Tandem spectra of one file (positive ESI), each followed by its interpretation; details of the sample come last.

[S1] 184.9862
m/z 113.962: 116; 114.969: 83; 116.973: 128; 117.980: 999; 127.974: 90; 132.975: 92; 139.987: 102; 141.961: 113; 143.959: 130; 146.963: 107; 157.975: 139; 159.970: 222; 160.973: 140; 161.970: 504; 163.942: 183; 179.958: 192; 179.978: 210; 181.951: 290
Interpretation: Likely inorganic or metal-containing ion. This scan alone may not settle the call. (p = 0.78). Retention time: 0.5 min.

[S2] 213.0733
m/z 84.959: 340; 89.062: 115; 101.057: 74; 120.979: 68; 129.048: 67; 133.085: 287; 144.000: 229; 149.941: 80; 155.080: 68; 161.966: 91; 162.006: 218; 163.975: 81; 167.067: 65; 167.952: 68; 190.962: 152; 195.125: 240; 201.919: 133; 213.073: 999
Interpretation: Precursor loses CH2O2 to 167.067. Retention time: 1.1 min.

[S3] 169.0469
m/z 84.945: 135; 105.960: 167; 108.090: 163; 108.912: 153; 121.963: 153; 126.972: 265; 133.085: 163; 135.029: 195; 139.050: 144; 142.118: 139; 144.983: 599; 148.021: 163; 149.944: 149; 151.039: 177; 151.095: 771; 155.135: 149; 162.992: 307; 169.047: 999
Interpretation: No annotation. Retention time: 1.3 min.

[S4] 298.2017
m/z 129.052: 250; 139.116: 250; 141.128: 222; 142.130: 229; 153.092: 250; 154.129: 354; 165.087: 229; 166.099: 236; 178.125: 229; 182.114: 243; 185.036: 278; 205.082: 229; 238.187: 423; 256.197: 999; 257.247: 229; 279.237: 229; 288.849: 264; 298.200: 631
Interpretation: Best ion formula, uncertain: C16H28NO4+. Some main peaks are unassigned, so the spectrum may be mixed. Retention time: 3.2 min.

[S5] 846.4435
m/z 111.046: 20; 119.085: 233 = C9H11+; 120.088: 23; 133.067: 19; 135.082: 99; 147.067: 16; 246.921: 18; 281.139: 53 = C15H21O5+; 282.142: 18; 415.213: 395 = C24H31O6+; 416.218: 99; 417.215: 15; 432.241: 50 = C17H38NO11+; 433.249: 20; 437.194: 999 = C26H29O6+; 438.197: 120; 807.999: 118; 809.014: 18
Interpretation: Best ion formula, uncertain: C48H64NO12+. Another ion of the same compound would help confirm this. (p = 0.71). Retention time: 3.7 min.

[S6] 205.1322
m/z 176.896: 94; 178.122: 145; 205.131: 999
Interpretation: Best ion formula, uncertain: C10H18N2NaO+. Another ion of the same compound would help confirm this. Retention time: 4.3 min.

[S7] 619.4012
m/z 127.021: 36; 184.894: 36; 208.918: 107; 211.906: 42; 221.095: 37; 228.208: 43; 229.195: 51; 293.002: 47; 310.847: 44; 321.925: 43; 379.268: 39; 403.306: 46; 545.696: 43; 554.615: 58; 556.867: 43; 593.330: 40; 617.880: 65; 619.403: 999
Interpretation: Best ion formula, uncertain: C30H60NaO11+. Another ion of the same compound would help confirm this. Retention time: 4.5 min.

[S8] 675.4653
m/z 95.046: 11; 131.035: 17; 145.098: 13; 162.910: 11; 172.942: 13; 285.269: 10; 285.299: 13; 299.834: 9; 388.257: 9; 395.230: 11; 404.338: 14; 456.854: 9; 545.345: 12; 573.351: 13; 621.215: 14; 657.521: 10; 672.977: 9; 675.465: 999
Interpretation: Ion formula C34H68NaO11+; adduct and structure open. Another ion of the same compound would help confirm this. Retention time: 5.8 min.

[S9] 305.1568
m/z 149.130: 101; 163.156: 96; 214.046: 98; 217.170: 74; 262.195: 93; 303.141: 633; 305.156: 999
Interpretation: Ranked ion formulas (unconfirmed): C12H26NaO7+ (48% of fragment height). Retention time: 6.2 min.

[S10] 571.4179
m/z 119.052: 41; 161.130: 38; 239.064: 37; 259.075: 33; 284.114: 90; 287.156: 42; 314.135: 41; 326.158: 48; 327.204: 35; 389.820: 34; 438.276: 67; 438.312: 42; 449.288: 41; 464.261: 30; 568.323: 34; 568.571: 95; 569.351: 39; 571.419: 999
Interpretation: Ion formula C30H60NaO8+; adduct and structure open. Another ion of the same compound would help confirm this. Retention time: 6.7 min.

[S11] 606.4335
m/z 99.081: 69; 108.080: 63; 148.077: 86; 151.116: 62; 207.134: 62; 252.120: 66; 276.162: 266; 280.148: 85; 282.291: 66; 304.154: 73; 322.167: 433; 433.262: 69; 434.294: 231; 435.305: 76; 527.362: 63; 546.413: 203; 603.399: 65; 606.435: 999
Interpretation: Precursor loses C2H4O2 to 546.413. Retention time: 7.3 min.

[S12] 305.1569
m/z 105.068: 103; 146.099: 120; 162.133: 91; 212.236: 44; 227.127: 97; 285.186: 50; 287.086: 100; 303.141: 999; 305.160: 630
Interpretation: Ranked ion formulas (unconfirmed): C12H26NaO7+ (54% of fragment height). Retention time: 7.7 min.

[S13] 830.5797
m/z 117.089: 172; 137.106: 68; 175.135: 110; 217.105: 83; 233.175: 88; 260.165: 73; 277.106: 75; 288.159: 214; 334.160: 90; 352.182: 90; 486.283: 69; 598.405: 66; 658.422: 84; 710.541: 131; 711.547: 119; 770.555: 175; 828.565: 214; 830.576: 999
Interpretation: Precursor loses C2H4O2 to 770.555. Retention time: 8.1 min.

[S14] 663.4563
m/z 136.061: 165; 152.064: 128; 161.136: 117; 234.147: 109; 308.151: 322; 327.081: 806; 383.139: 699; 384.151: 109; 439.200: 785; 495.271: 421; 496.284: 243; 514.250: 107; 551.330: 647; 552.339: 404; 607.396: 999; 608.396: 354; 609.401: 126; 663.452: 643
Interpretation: Ion formula C42H64O4P+; adduct and structure open. Retention time: 8.2 min.

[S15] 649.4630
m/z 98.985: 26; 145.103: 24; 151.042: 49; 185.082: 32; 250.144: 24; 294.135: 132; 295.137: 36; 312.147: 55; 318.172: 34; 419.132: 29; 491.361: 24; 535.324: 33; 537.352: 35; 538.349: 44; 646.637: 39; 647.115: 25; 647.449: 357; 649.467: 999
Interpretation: No confident match or formula. Retention time: 8.2 min.

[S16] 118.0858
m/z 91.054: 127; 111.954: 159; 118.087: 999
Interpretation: Best ion formula, uncertain: C5H12NO2+. May be an in-source fragment. Retention time: 8.3 min.

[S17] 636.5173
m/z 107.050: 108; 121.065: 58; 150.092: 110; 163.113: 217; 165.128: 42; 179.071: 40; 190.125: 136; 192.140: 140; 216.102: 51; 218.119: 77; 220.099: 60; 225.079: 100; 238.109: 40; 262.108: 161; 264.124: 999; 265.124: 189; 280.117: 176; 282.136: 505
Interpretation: Unassigned. Retention time: 8.4 min.

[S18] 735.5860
m/z 175.130: 95; 205.133: 125 = C12H17N2O+; 251.139: 99 = C13H19N2O3+; 269.156: 107; 279.133: 499 = C14H19N2O4+; 280.134: 117; 297.145: 158 = C14H21N2O5+; 363.265: 93 = C21H35N2O3+; 391.259: 911 = C22H35N2O4+; 392.268: 261; 409.271: 446 = C22H37N2O5+; 410.270: 133; 521.397: 999 = C30H53N2O5+; 522.398: 464; 605.453: 109 = C35H61N2O6+; 623.460: 111 = C35H63N2O7+; 651.528: 132 = C38H71N2O6+ (C5H8O lost); 735.586: 550 = C43H79N2O7+ precursor
Interpretation: Likely formula C43H78N2O7 ([M+H]+, ion C43H79N2O7+). (p = 0.77). Retention time: 8.5 min.

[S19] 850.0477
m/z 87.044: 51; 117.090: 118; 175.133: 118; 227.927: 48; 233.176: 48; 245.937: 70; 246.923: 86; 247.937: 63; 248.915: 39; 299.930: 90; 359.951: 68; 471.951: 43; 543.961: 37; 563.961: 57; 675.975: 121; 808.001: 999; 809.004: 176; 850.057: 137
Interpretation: Precursor loses C3H6 to 808.001. Retention time: 9.0 min.

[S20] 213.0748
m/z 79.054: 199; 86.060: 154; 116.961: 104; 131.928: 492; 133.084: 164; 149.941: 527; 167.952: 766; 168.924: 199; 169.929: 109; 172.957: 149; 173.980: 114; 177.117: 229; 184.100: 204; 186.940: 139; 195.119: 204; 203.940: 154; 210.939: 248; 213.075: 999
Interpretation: No annotation. Retention time: 11.3 min.

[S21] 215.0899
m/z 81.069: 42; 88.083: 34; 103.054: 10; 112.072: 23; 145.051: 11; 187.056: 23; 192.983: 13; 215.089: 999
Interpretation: Not annotated. Retention time: 11.7 min.

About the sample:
MS platform: maXis
This injection: run type: blank
Title: AMG 500 09202016
